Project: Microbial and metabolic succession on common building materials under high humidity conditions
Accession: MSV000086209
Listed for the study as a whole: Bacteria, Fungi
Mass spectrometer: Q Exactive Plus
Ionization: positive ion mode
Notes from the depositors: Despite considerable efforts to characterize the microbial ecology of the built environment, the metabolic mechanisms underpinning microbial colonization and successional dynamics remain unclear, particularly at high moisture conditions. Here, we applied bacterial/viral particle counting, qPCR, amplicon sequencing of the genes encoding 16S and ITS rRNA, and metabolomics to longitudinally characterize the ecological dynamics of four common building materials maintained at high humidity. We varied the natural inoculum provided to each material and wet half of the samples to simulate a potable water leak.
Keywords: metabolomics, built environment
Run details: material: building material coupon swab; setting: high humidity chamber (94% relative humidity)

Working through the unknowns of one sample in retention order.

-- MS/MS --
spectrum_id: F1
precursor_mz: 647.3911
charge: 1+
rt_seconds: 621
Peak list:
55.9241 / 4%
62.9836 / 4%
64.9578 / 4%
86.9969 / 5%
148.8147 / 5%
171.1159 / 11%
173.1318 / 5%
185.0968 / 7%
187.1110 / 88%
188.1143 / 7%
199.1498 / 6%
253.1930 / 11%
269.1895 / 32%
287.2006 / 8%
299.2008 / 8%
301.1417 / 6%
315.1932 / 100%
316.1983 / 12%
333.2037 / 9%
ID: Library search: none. Formula: undetermined. Fragments with one fitting formula: 173.1318 C13H17+, 171.1159 C13H15+.

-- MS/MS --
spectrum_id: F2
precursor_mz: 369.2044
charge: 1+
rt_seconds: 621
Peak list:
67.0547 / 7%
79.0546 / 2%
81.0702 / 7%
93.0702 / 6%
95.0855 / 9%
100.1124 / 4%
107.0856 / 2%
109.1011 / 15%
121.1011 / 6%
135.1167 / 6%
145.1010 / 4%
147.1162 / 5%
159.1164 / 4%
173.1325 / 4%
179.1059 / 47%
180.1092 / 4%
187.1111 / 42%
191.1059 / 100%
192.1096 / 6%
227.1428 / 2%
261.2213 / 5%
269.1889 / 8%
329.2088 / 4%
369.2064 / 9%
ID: Ion formula probably C23H29O4+.
Peak formulas, by exact mass: 369.2064 = precursor | 269.1889 = C19H25O+ | 191.1059 = C12H15O2+ | 187.1111 = C13H15O+ | 179.1059 = C11H15O2+ | 159.1164 = C12H15+ | 147.1162 = C11H15+ | 145.1010 = C11H13+ | 135.1167 = C10H15+ | 121.1011 = C9H13+ | 109.1011 = C8H13+ | 95.0855 = C7H11+ | 93.0702 = C7H9+ | 81.0702 = C6H9+ | 67.0547 = C5H7+

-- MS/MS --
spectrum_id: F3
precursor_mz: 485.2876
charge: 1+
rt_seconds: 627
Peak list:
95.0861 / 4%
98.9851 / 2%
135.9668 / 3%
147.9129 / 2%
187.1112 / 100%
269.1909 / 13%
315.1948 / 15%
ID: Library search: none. Tentative formulas, best first: C29H41O6+ (score 0.87, explains 81%). The first would be C29H40O6 as [M+H]+. Under C29H41O6+: assigned ions: 315.1948 C20H27O3+, 269.1909 C19H25O+, 187.1112 C13H15O+.

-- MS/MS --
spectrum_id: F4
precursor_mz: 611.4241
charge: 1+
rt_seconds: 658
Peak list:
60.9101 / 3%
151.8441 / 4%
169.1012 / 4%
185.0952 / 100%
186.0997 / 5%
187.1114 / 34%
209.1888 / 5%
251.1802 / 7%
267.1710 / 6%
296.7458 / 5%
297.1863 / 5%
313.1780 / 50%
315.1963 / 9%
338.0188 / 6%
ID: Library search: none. Tentative formulas, best first: C33H59N2O8+ (score 0.35, explains 78%).

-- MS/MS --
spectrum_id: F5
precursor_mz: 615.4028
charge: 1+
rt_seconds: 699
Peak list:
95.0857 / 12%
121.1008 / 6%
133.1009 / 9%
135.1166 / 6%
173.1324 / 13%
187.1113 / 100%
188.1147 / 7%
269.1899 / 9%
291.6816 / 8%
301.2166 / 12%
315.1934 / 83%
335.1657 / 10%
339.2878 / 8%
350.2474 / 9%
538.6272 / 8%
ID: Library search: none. Formula: undetermined. Fragments with one fitting formula: 173.1324 C13H17+, 135.1166 C10H15+, 133.1009 C10H13+, 121.1008 C9H13+, 95.0857 C7H11+.

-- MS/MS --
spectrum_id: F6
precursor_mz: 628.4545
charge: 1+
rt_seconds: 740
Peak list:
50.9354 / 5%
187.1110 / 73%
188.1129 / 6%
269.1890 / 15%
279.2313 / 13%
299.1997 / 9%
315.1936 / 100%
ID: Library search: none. Tentative formulas, best first: C38H62NO6+ (score 0.79, explains 86%). Under C38H62NO6+: fragment formulas: 315.1936 C20H27O3+, 299.1997 C20H27O2+, 279.2313 C18H31O2+, 269.1890 C19H25O+, 187.1110 C13H15O+.

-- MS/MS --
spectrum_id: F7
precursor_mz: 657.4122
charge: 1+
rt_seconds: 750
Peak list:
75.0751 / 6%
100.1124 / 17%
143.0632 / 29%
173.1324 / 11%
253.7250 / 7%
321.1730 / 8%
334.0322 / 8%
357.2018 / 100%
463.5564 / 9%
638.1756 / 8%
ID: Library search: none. Formula: undetermined. Fragments with one fitting formula: 173.1324 C13H17+, 100.1124 C6H14N+.

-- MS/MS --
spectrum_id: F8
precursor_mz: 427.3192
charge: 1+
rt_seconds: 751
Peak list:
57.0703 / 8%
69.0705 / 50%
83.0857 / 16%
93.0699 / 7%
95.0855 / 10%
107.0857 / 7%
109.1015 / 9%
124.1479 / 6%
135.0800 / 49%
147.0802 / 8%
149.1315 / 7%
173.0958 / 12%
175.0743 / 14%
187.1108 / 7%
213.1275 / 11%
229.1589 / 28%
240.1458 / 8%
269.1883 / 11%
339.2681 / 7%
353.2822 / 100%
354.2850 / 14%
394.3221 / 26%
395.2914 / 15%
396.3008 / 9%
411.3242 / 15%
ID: Ion formula probably C28H43O3+.
Peak formulas, by exact mass: 353.2822 = C25H37O+ (C3H6O2 lost) | 339.2681 = C24H35O+ (C4H8O2 lost) | 269.1883 = C19H25O+ | 229.1589 = C16H21O+ | 213.1275 = C15H17O+ | 187.1108 = C13H15O+ | 175.0743 = C11H11O2+ | 173.0958 = C12H13O+ | 149.1315 = C11H17+ | 147.0802 = C10H11O+ | 135.0800 = C9H11O+ | 109.1015 = C8H13+ | 107.0857 = C8H11+ | 95.0855 = C7H11+ | 93.0699 = C7H9+ | 83.0857 = C6H11+ | 69.0705 = C5H9+ | 57.0703 = C4H9+

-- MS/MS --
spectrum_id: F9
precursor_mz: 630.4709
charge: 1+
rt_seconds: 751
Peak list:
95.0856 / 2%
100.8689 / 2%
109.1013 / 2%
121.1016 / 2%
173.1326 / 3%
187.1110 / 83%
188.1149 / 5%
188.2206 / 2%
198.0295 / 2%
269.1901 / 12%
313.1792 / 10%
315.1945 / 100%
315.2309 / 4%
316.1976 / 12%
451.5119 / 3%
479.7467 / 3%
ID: C38H64NO6+; most likely C38H60O6 as [M+NH4]+. No structure assigned.
Peak formulas, by exact mass: 315.2309 = C21H31O2+ | 315.1945 = C20H27O3+ | 313.1792 = C20H25O3+ | 269.1901 = C19H25O+ | 187.1110 = C13H15O+
